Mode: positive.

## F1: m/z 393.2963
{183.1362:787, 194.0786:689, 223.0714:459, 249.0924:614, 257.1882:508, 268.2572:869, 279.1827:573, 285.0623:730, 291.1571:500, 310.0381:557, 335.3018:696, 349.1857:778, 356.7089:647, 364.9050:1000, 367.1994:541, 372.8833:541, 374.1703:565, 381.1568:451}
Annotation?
Tentative composition C24H41O4+. This spectrum alone may not be enough to confirm it. Some main peaks are unassigned, so the spectrum may be mixed. Elutes at 5.3 min.

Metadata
Source: Homo sapiens
Mass spectrometer: maXis
Preparation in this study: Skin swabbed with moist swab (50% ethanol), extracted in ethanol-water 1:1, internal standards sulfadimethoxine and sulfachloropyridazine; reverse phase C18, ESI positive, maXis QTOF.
Sample: clinical group: healthy; material: facial skin swab; extract: ethanol-water 1:1; method: C18 reverse phase, ESI positive, maXis
Dataset: Shiseido skin samples
Keywords: skin, beauty products
